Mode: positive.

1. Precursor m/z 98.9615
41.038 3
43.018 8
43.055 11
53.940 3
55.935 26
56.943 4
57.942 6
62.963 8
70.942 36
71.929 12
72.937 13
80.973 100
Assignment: Likely inorganic or metal-containing ion.

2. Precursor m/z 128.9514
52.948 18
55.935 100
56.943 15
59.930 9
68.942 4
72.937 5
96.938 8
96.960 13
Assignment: Likely inorganic or metal-containing ion.

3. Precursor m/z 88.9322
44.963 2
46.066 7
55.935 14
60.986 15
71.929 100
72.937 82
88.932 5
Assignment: Likely inorganic or metal-containing ion.

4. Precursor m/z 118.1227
42.034 3
42.041 3
44.050 30 C2H6N+ (C4H10O lost)
45.034 11 C2H5O+ (C4H11N lost)
46.065 4 C2H8N+ (C4H8O lost)
58.066 86 C3H8N+ (C3H8O lost)
59.073 100
68.942 3
71.929 4
72.081 38 C4H10N+ (C2H6O lost)
72.937 16
73.938 3
74.096 4 C4H12N+ (C2H4O lost)
85.939 2
89.937 4
91.054 9
92.058 4
100.112 14 C6H14N+ (H2O lost)
115.054 3
118.122 17 C6H16NO+ precursor
Assignment: Likely N,N-Diethylethanolamine, CCN(CC)CCO (C6H15NO, [M+H]+). Likely class: Organonitrogen compounds.
Chance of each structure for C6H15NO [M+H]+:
N,N-Diethylethanolamine, CCN(CC)CCO, p=0.79
something else, p=0.21

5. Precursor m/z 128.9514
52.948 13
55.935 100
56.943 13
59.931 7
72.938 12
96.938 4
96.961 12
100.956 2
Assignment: Likely inorganic or metal-containing ion.

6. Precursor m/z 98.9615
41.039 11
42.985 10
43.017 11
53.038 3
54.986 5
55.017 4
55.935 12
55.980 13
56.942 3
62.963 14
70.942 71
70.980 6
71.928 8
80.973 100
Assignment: Likely inorganic or metal-containing ion.

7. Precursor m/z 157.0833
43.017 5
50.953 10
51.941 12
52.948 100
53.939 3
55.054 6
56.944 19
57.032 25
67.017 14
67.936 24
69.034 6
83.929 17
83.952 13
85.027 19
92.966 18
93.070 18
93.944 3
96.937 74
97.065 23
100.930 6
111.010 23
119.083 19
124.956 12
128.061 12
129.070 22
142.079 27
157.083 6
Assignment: By mass alone: 55.054 C4H7+.

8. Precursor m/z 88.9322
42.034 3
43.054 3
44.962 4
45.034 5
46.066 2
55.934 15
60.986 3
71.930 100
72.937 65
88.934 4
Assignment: Likely inorganic or metal-containing ion.

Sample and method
Organism or sample type: Homo sapiens
Mass spectrometer: 6545 Q-TOF LC/MS
Title: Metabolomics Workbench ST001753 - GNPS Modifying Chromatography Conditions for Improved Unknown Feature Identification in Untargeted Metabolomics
Tags: GNPS
Accession: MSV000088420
